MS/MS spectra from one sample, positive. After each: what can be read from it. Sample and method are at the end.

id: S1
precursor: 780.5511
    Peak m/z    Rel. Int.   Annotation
     778.529            5
     739.528            4
     721.486           10
     599.496            3
     598.462            3
     597.490           11 C39H65O4+ loss of C3H15NNaO4P
     595.474            8 C39H63O4+ loss of C3H17NNaO4P
     579.244            4
     576.526            5
     575.503            8
     575.442            3
     525.370            4
     497.350            5
     389.254            5
     375.279            4
     329.260            5
     233.186            4 C14H26NaO+
     184.074          100
     184.027            3
     175.967            4
     165.001            5
     151.082            5
     146.981           14 C2H5NaO4P+
     124.998            7
     109.099            4
      86.099            6
Annotation: Tentative composition C42H80NNaO8P+. Class: Glycerophospholipids. Eluted at 7.3 min.

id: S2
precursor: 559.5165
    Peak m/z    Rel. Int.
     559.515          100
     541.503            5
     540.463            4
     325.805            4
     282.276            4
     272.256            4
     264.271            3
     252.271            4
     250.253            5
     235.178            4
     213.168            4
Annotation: Composition C34H68N2NaO2+; not identified further. Another ion of the same compound would help confirm this. Eluted at 7.5 min.

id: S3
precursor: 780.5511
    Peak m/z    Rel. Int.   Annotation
     780.552           18 C42H80NNaO8P+ (precursor)
     722.478            6
     721.476           10 C39H71NaO8P+ loss of C3H9N
     599.490            2
     598.489            8
     597.486           17
     576.505            5
     575.504            7
     185.078            5
     184.074          100
     164.991            4 C2H7NaO5P+
     146.982           33
      86.096            3
Annotation: Tentative composition C42H80NNaO8P+. Eluted at 6.7 min.

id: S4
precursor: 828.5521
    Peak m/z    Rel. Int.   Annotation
     771.503           19
     770.482           19
     769.480           45 C43H71NaO8P+ loss of C3H9N
     769.358           11
     711.487           10
     648.496           12
     647.499           30
     647.430           12
     646.486           26
     646.443           11
     645.486          100
     624.498            9
     623.507           14
     565.282           10
     550.328           11
     513.237           14 C27H39NaO6P+
     419.260           10
     305.982           20
     304.096            9
     239.226            9
     206.064           10
     198.085            9
     185.072           16
     184.073           34
     164.991           16 C2H7NaO5P+
     161.105            9
     146.982           58
     119.087            9
Annotation: A weak lead: PC 38:6, C46H80NO8P, [M+Na]+. Eluted at 5.6 min.

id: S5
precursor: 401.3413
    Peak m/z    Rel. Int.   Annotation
     401.342           25 C27H45O2+ (precursor)
     384.336           10
     383.329            9 C27H43O+ loss of H2O
     365.317            8 C27H41+ loss of 2 H2O
     299.240           12
     257.187            9 C18H25O+ loss of C9H20O
     243.167           13
     233.227            9 C17H29+ loss of C10H16O2
     231.177           12
     215.182           15
     205.193           10 C15H25+ loss of C12H20O2
     191.149           10
     187.150           11
     185.135           13
     163.151           11
     159.114           10
     157.102            8
     149.129            8
     147.119           11
     145.095           15
     121.103           11
     121.066           13     C8H9O+
     110.069           14
     109.099           11
     109.064          100     C7H9O+
     107.086           15     C8H11+
     105.071           12      C8H9+
      97.064           45     C6H9O+
Annotation: Tentative composition C27H45O2+. Eluted at 5.8 min.
Ranked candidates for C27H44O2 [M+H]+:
0.15 CC(C)CCCC(C)C1(O)CCC2C3CCC4=CC(=O)CCC4(C)C3CCC21C
0.07 alfacalcidol, C=C1C(=CC=C2CCCC3(C)C2CCC3C(C)CCCC(C)C)CC(O)CC1O
0.07 7-alpha-hydroxy-4-cholesten-3-one, CC(C)CCCC(C)C1CCC2C3C(O)CC4=CC(=O)CCC4(C)C3CCC12C
0.06 3-oxocholest-4-en-26-ol, CC(CO)CCCC(C)C1CCC2C3CCC4=CC(=O)CCC4(C)C3CCC12C
0.04 CC(C)CCC(O)C(C)C1CCC2C3CCC4=CC(=O)CCC4(C)C3CCC12C
0.61 none of these

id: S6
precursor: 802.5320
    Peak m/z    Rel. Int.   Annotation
     802.535            4 C46H77NO8P+ (precursor)
     784.484            2
     747.491            2
     743.474            2
     623.498            4
     621.474            9
     620.473            4
     619.468           10
     601.505            3
     598.480            3
     597.481            3
     487.223            3
     293.309            2
     265.269            5
     264.266            3
     235.052            3
     217.120            2
     197.136            2
     184.073          100 C5H15NO4P+
     165.085            3
     164.993            3
     146.980           13
     137.131            2
     131.084            2
     125.000            5   C2H6O4P+
     105.070            2
      98.976            2
      86.097            5    C5H12N+
Annotation: Tentative composition C46H77NO8P+. Eluted at 6.6 min.

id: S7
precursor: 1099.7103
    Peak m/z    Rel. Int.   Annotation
     780.544            3
     742.499            3
     629.432            3
     574.538            3
     573.527           20
     572.522           24
     555.520            5
     554.511           16
     536.499            6
     518.493            4
     366.139           10 C14H24NO10+
     312.095            3
     300.287            4 C18H38NO2+
     295.872            3
     282.277            6  C18H36NO+
     282.252            4
     261.140            3
     222.097            7  C8H16NO6+
     205.092           11
     204.087          100  C8H14NO5+
     187.079            3
     186.076           28  C8H12NO4+
     168.066            6  C8H10NO3+
     144.062            6
     138.053            5
     127.043            5
     126.055            6   C6H8NO2+
      98.055            3
Annotation: Tentative composition C54H103N2O20+. Eluted at 6.3 min.

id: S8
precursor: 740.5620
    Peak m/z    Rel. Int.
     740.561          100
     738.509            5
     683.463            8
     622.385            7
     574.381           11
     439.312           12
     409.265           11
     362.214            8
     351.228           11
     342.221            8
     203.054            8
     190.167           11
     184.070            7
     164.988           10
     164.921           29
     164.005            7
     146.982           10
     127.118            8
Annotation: Tentative composition C42H79NO7P+. This scan alone may not settle the call. Eluted at 7.2 min.

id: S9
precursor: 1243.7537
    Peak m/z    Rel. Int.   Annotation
    1226.747            2
     861.597            2
     860.599            2
     780.528            3
     698.557            5
     537.508            3
     537.465            2
     536.500           12
     519.504            3
     518.489            4 C34H64NO2+
     368.143            3
     367.143           12
     366.139          100 C14H24NO10+
     366.055            2
     365.952            2
     264.265            3
     206.088            3
     205.090            8
     204.087           64  C8H14NO5+
     187.085            5 C11H11N2O+
     186.116            2
     186.077           36  C8H12NO4+
     168.065            5  C8H10NO3+
     144.066            8  C6H10NO3+
     138.056            4
     126.052            4
      85.988            2
      84.046            2
Annotation: Tentatively iGb4Cer t18:0/16:1, CCCCCCC=CCCCCCCCC(=O)NC(COC1OC(CO)C(OC2OC(CO)C(O)C(OC3OC(CO)C(O)C(OC4OC(CO)C(O)C(O)C4NC(C)=O)C3O)C2O)C(O)C1O)C(O)C(O)CCCCCCCCCCCCCC or a related isomer (C60H110N2O24, [M+H]+). This scan alone may not settle the call. Eluted at 6.4 min.

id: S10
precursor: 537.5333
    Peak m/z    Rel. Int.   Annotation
     517.101            5
     300.303            4
     299.306           26 C18H39N2O+
     285.241            5
     284.284            5
     283.282           14
     282.277          100  C18H36NO+
     282.217            5
     281.296           18  C18H37N2+
     262.255            6
     256.265            6
     255.224            6
     254.250            7
     237.245            5
     236.237            4
     125.096            8    C8H13O+
     124.016            6
      81.075            8
Annotation: Tentatively N-[2-(hexadecanoylamino)ethyl]hexadecanamide, CCCCCCCCCCCCCCCC(=O)NCCNC(=O)CCCCCCCCCCCCCCC or a related isomer (C34H68N2O2, [M+H]+). Eluted at 7.4 min.
Ranked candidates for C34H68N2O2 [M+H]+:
0.65 N-[2-(hexadecanoylamino)ethyl]hexadecanamide, CCCCCCCCCCCCCCCC(=O)NCCNC(=O)CCCCCCCCCCCCCCC
0.35 none of these

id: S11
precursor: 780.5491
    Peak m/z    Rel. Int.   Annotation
     780.550           14 C44H79NO8P+ (precursor)
     722.478            5 C40H69NO8P+ loss of C4H10
     721.469           11
     680.576            5
     598.492            6
     598.449            4
     597.476            7
     577.506            7
     575.508            9
     525.261            5 C27H42O8P+
     499.800            6
     466.228            5
     447.286            6 C23H44O6P+
     398.270            6 C25H36NO3+
     355.079            4
     337.196            7    C26H25+
     307.270            5
     239.241            6
     186.083            6
     185.071           10
     184.074          100
     184.039            9  C11H6NO2+
     175.127            4
     164.995            7   C4H6O5P+
     146.981           17
     124.990            7
     121.104            7
     115.073            7
Annotation: C44H79NO8P+; most likely C44H78NO8P as [M+H]+. No structure assigned. Class: Glycerophospholipids. Eluted at 7.3 min.

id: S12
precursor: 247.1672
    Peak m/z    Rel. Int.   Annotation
     244.257            5
     206.145            6
     204.096            4
     190.101            5
     189.117            6
     188.109            5
     165.112            4 C8H13N4+ loss of C4H6N2
     162.116            6
     149.077            5
     148.086           26 C8H10N3+ loss of C4H9N3
     146.085            6
     125.091           10
     124.088          100 C6H10N3+ loss of C6H9N3
     115.056            6
     108.063            5
     107.058            7
     106.059            7
Annotation: Tentative composition C12H19N6+. The call may need more than this one scan. Eluted at 8.0 min.

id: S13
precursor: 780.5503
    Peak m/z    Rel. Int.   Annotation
     780.551           53 C42H80NNaO8P+ (precursor)
     778.537            3
     723.484            5
     722.481           19
     721.477           51 C39H71NaO8P+ loss of C3H9N
     719.458            3
     599.491            7
     598.486           26
     597.484           58
     595.469            6
     577.513            3
     576.506           12
     575.503           31
     502.330            2
     466.240            2
     465.238            7 C23H39NaO6P+
     239.236            3
     184.074           41
     164.992           14 C2H7NaO5P+
     147.985            3
     146.982          100 C2H5NaO4P+
     137.135            2
     109.101            3
      86.096            6    C5H12N+
Annotation: A weak lead: PC 34:2, C42H80NO8P, [M+Na]+. Eluted at 6.1 min.

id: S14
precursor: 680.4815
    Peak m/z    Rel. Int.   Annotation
     665.621            7
     664.607            7
     664.454           23
     663.453           28 C42H64O4P+ loss of NH3
     630.567            6
     608.537            7
     608.396           29
     607.389           56 C38H56O4P+ loss of C4H11N
     553.335            9
     552.403            7
     552.331           33
     551.325          100 C34H48O4P+ loss of C8H19N
     497.281            6 C30H42O4P+ loss of C12H25N
     496.271           21
     495.265           87 C30H40O4P+ loss of C12H27N
     440.212           14
     439.199           18 C26H32O4P+
     370.385            6
     363.203            7
     310.318            6
     300.295            6
     264.267           13   C18H34N+
     249.112            6
     237.225            7
     218.160            6
     213.126           11
     184.068           14
      97.105            6
Annotation: [M+NH4]+ of C42H63O4P, probably Tris(2,4-di-tert-butylphenyl)phosphate, CC(C)(C)c1ccc(OP(=O)(Oc2ccc(C(C)(C)C)cc2C(C)(C)C)Oc2ccc(C(C)(C)C)cc2C(C)(C)C)c(C(C)(C)C)c1. Class: Organic phosphoric acids and derivatives. Eluted at 6.7 min.
Ranked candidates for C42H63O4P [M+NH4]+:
0.77 Tris(2,4-di-tert-butylphenyl)phosphate, CC(C)(C)c1ccc(OP(=O)(Oc2ccc(C(C)(C)C)cc2C(C)(C)C)Oc2ccc(C(C)(C)C)cc2C(C)(C)C)c(C(C)(C)C)c1
0.23 none of these

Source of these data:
Sample origin: Mus musculus
Mass spectrometer: impact
Genotype: ApoE knockout
Material: feces
Project: ApoE-Knockout Mice Hypoxia Antibiotics
Keywords: Fecal, Mouse, Hypoxia
